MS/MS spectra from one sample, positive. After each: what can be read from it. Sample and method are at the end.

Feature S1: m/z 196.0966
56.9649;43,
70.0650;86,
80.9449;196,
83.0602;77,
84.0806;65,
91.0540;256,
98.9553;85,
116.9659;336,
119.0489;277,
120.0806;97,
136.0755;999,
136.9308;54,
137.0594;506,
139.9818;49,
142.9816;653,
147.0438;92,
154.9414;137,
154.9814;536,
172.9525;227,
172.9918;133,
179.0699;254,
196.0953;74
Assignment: Tentatively Tyrosine methyl ester, COC(=O)C(N)Cc1ccc(O)cc1 (C10H13NO3, [M+H]+). tR 0.7 min.
Peak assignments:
  70.0650 C4H8N+
  84.0806 C5H10N+
  91.0540 C7H7+
  119.0489 C8H7O+ (loss of C2H7NO2)
  120.0806 C8H10N+ (loss of C2H4O3)
  136.0755 C8H10NO+ (loss of C2H4O2)
  137.0594 C8H9O2+ (loss of C2H5NO)
  147.0438 C9H7O2+ (loss of CH7NO)
  179.0699 C10H11O3+ (loss of NH3)
  196.0953 precursor
Structure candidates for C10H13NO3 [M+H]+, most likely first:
  Tyrosine methyl ester, COC(=O)C(N)Cc1ccc(O)cc1 (56%)
  something else (44%)

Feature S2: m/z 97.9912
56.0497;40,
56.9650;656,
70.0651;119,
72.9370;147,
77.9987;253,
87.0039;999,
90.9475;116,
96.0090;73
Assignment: Reads as magnesium adduct ion (MgC2H4NS+). tR 0.8 min.

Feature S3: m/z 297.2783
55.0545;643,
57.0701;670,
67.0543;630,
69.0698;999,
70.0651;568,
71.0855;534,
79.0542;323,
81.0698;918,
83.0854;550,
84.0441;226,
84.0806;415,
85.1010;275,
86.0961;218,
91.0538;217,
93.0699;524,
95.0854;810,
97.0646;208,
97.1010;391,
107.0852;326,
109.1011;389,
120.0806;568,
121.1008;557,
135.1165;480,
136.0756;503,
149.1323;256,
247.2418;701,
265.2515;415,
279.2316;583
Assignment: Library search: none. No formula scored well. Losses from the precursor: CH4O to 265.2515. By mass alone: 109.1011 C8H13+, 97.1010 C7H13+, 97.0646 C6H9O+, 95.0854 C7H11+, 93.0699 C7H9+, 91.0538 C7H7+, 86.0961 C5H12N+, 85.1010 C6H13+, 84.0806 C5H10N+, 84.0441 C4H6NO+, 83.0854 C6H11+, 81.0698 C6H9+, 79.0542 C6H7+, 71.0855 C5H11+, 70.0651 C4H8N+, 69.0698 C5H9+, 67.0543 C5H7+, 57.0701 C4H9+, 55.0545 C4H7+. tR 0.6 min.

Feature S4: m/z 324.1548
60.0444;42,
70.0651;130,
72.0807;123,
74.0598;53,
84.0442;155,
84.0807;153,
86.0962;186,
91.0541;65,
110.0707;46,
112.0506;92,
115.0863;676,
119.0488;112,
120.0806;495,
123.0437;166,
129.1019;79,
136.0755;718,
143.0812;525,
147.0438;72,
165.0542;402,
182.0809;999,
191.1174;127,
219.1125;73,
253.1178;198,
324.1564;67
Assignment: Tentatively Ala-Ala-Tyr, CC(N)C(=O)NC(C)C(=O)NC(Cc1ccc(O)cc1)C(=O)O or a related isomer (C15H21N3O5, [M+H]+). tR 0.7 min.
Peak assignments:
  60.0444 C2H6NO+
  70.0651 C4H8N+
  72.0807 C4H10N+
  74.0598 C3H8NO+
  84.0442 C4H6NO+
  84.0807 C5H10N+
  86.0962 C5H12N+
  91.0541 C7H7+
  110.0707 C5H8N3+
  112.0506 C4H6N3O+
  115.0863 C5H11N2O+
  119.0488 C8H7O+
  120.0806 C8H10N+
  123.0437 C7H7O2+
  129.1019 C6H13N2O+
  136.0755 C8H10NO+
  143.0812 C6H11N2O2+
  147.0438 C9H7O2+
  165.0542 C9H9O3+
  182.0809 C9H12NO3+
  191.1174 C11H15N2O+
  219.1125 C12H15N2O2+
  253.1178 C12H17N2O4+ (loss of C3H5NO)
  324.1564 precursor
Structure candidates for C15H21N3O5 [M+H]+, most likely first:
  Ala-Ala-Tyr, CC(N)C(=O)NC(C)C(=O)NC(Cc1ccc(O)cc1)C(=O)O (63%)
  something else (37%)

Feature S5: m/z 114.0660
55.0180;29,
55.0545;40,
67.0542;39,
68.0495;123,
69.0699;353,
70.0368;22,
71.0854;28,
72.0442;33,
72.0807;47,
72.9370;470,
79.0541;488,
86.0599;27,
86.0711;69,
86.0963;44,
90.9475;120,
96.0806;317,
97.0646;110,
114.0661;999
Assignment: Composition C4H8N3O+; not identified further. tR 0.6 min.

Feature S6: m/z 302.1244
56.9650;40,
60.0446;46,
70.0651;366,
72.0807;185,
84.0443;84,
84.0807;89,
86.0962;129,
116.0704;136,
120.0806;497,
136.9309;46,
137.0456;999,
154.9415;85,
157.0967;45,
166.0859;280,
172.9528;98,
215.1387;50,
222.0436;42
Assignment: Ion formula probably C14H16N5O3+. May be an in-source fragment. tR 0.6 min.
Peak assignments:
  60.0446 C2H6NO+
  70.0651 C4H8N+
  72.0807 C4H10N+
  84.0443 C4H6NO+
  84.0807 C5H10N+
  116.0704 C5H10NO2+
  120.0806 C8H10N+
  137.0456 C5H5N4O+
  166.0859 C9H12NO2+

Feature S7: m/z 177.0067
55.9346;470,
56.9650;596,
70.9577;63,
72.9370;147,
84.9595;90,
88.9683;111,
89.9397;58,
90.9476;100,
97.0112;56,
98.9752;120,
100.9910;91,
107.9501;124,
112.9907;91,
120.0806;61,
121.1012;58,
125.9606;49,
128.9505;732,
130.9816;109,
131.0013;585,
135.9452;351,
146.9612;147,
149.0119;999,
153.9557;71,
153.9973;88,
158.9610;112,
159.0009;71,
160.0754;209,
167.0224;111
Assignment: Likely inorganic or metal-containing ion. tR 0.6 min.

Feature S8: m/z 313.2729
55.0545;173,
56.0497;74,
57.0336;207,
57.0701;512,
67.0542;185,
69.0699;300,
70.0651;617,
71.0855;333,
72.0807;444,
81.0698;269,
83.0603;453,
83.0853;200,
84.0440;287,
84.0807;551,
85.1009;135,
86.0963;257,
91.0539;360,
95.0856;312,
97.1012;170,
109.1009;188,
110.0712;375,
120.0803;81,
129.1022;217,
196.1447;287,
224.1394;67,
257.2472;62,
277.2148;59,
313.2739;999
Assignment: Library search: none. No formula scored well. By mass alone: 110.0712 C5H8N3+, 109.1009 C8H13+, 97.1012 C7H13+, 95.0856 C7H11+, 91.0539 C7H7+, 86.0963 C5H12N+, 85.1009 C6H13+, 84.0807 C5H10N+, 84.0440 C4H6NO+, 83.0853 C6H11+, 83.0603 C4H7N2+, 81.0698 C6H9+, 72.0807 C4H10N+, 71.0855 C5H11+, 70.0651 C4H8N+, 69.0699 C5H9+, 67.0542 C5H7+, 57.0701 C4H9+, 57.0336 C3H5O+, 56.0497 C3H6N+, 55.0545 C4H7+. tR 0.8 min.

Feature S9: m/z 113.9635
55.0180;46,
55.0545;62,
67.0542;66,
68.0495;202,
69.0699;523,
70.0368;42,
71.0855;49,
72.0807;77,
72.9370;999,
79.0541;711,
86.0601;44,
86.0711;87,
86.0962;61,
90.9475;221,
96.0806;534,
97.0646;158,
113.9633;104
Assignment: Reads as iron adduct ion (FeC2H4NO+). tR 0.7 min.

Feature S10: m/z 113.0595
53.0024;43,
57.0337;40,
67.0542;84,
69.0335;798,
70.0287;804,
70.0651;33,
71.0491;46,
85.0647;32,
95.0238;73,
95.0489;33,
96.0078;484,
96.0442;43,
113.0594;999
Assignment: C6H9O2+; most likely C6H8O2 as [M+H]+. No structure assigned. tR 0.6 min.

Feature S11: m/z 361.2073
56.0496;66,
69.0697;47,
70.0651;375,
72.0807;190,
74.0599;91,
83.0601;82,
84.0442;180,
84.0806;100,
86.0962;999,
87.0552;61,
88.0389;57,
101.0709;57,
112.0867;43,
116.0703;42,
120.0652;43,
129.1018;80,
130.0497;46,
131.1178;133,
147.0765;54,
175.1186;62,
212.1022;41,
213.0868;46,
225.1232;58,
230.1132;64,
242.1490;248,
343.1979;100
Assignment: Tentatively Ile-Gln-Thr, CCC(C)C(N)C(=O)NC(CCC(N)=O)C(=O)NC(C(=O)O)C(C)O or a related isomer (C15H28N4O6, [M+H]+). tR 0.8 min.
Peak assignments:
  56.0496 C3H6N+
  69.0697 C5H9+
  70.0651 C4H8N+
  72.0807 C4H10N+
  74.0599 C3H8NO+
  83.0601 C4H7N2+
  84.0442 C4H6NO+
  84.0806 C5H10N+
  86.0962 C5H12N+
  87.0552 C3H7N2O+
  88.0389 C3H6NO2+
  101.0709 C4H9N2O+
  112.0867 C5H10N3+
  116.0703 C5H10NO2+
  120.0652 C4H10NO3+
  129.1018 C6H13N2O+
  130.0497 C5H8NO3+
  131.1178 C6H15N2O+
  147.0765 C5H11N2O3+
  175.1186 C6H15N4O2+
  212.1022 C9H14N3O3+
  213.0868 C9H13N2O4+
  225.1232 C11H17N2O3+
  230.1132 C9H16N3O4+
  242.1490 C11H20N3O3+
  343.1979 C15H27N4O5+ (loss of H2O)
Structure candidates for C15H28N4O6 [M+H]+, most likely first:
  Ile-Gln-Thr, CCC(C)C(N)C(=O)NC(CCC(N)=O)C(=O)NC(C(=O)O)C(C)O (25%)
  Leu-Gln-Thr, CC(C)CC(N)C(=O)NC(CCC(N)=O)C(=O)NC(C(=O)O)C(C)O (7%)
  something else (68%)

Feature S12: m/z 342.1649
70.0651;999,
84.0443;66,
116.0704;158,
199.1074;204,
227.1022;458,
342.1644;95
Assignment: [M+H]+ of C15H23N3O6; probably Pro-Glu-Pro, O=C(O)CCC(NC(=O)C1CCCN1)C(=O)N1CCCC1C(=O)O or a near isomer. Likely class: Polypeptides. tR 0.6 min.
Peak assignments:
  70.0651 C4H8N+
  84.0443 C4H6NO+
  116.0704 C5H10NO2+
  199.1074 C9H15N2O3+
  227.1022 C10H15N2O4+
  342.1644 precursor
Structure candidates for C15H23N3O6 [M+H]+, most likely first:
  Pro-Glu-Pro, O=C(O)CCC(NC(=O)C1CCCN1)C(=O)N1CCCC1C(=O)O (73%)
  something else (27%)

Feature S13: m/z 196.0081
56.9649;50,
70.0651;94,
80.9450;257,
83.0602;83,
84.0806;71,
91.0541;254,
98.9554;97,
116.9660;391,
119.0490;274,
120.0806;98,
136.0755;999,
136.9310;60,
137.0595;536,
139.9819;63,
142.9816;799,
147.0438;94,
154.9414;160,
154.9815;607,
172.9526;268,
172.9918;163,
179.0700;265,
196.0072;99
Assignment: Likely metal adduct ion. tR 0.7 min.

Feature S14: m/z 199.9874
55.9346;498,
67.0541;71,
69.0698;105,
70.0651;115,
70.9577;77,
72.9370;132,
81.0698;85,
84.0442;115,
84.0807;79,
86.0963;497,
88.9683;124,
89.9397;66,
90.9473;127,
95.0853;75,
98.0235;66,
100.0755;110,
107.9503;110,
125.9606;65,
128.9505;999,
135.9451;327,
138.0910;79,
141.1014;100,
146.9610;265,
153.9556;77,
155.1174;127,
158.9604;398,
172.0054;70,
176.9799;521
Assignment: Likely inorganic or metal-containing ion. tR 0.7 min.

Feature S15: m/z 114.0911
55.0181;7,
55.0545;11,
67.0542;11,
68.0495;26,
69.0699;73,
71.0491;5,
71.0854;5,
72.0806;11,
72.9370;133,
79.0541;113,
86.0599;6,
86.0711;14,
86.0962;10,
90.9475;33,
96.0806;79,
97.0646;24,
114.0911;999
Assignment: Tentatively Caprolactam, OC1=NCCCCC1 (C6H11NO, [M+H]+). tR 0.7 min.
Peak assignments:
  55.0181 C3H3O+ (loss of C3H9N)
  55.0545 C4H7+ (loss of C2H5NO)
  67.0542 C5H7+ (loss of CH5NO)
  68.0495 C4H6N+ (loss of C2H6O)
  69.0699 C5H9+ (loss of CH3NO)
  71.0491 C4H7O+ (loss of C2H5N)
  71.0854 C5H11+ (loss of HNCO)
  72.0806 C4H10N+ (loss of C2H2O)
  79.0541 C6H7+ (loss of H2O + NH3)
  86.0599 C4H8NO+ (loss of C2H4)
  86.0962 C5H12N+ (loss of CO)
  96.0806 C6H10N+ (loss of H2O)
  97.0646 C6H9O+ (loss of NH3)
  114.0911 precursor
Structure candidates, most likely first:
  Caprolactam, OC1=NCCCCC1 as [M+H]+ (53%)
  Aminocaproic acid, NCCCCCC(=O)O as [M+H-H2O]+ (4%)
  something else (43%)

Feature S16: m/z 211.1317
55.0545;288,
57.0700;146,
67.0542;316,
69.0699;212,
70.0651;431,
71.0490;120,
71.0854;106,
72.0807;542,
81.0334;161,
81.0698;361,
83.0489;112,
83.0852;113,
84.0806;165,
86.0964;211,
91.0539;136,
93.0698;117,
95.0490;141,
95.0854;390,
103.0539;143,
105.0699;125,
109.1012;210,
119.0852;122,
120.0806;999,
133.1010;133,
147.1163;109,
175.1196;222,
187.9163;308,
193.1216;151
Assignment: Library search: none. No formula scored well. Losses from the precursor: H2O to 193.1216, CH2O2 + H2O to 147.1163. By mass alone: 147.1163 C11H15+, 133.1010 C10H13+, 119.0852 C9H11+, 109.1012 C8H13+, 105.0699 C8H9+, 95.0854 C7H11+, 95.0490 C6H7O+, 93.0698 C7H9+, 91.0539 C7H7+, 86.0964 C5H12N+, 83.0852 C6H11+, 83.0489 C5H7O+, 81.0698 C6H9+, 81.0334 C5H5O+, 72.0807 C4H10N+, 71.0854 C5H11+, 71.0490 C4H7O+, 69.0699 C5H9+, 67.0542 C5H7+, 57.0700 C4H9+, 55.0545 C4H7+. tR 0.7 min.

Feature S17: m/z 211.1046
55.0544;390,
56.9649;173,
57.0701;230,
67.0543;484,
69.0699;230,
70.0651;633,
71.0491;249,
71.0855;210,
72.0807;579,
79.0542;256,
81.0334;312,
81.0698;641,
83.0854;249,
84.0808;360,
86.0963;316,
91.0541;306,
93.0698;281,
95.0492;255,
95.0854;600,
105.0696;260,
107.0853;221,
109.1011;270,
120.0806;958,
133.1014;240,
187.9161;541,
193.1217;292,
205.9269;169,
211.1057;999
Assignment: C8H16N2NaO3+; most likely C8H16N2O3 as [M+Na]+. No structure assigned. Another ion of the same compound would help confirm this. tR 0.7 min.
Peak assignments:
  55.0544 C4H7+
  57.0701 C4H9+
  67.0543 C5H7+
  69.0699 C5H9+
  70.0651 C4H8N+
  71.0491 C4H7O+
  71.0855 C5H11+
  72.0807 C4H10N+
  79.0542 C6H7+
  81.0334 C5H5O+
  81.0698 C6H9+
  83.0854 C6H11+
  84.0808 C5H10N+
  86.0963 C5H12N+
  91.0541 C7H7+
  93.0698 C7H9+
  95.0492 C6H7O+
  95.0854 C7H11+
  105.0696 C8H9+
  107.0853 C8H11+
  109.1011 C8H13+
  120.0806 C8H10N+ (loss of H6NNaO3)
  211.1057 precursor

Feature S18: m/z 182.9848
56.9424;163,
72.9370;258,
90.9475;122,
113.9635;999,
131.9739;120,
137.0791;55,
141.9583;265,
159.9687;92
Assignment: Likely inorganic or metal-containing ion. tR 0.7 min.

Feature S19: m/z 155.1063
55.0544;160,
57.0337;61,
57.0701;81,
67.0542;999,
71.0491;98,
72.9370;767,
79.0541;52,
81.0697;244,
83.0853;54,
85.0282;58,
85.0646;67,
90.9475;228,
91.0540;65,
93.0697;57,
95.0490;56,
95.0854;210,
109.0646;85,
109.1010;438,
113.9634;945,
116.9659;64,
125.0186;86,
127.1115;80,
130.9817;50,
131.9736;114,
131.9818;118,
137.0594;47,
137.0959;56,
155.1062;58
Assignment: C9H15O2+; most likely C9H14O2 as [M+H]+. No structure assigned. Much of the strong signal is not assigned to this ion. tR 0.7 min.

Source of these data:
Instrument: Q Exactive
Study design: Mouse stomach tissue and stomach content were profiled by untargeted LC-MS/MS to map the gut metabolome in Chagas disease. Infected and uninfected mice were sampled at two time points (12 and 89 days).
Run type: pooled QC
Method: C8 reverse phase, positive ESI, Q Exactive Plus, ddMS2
Study: Mice GIMap Stomach Positive
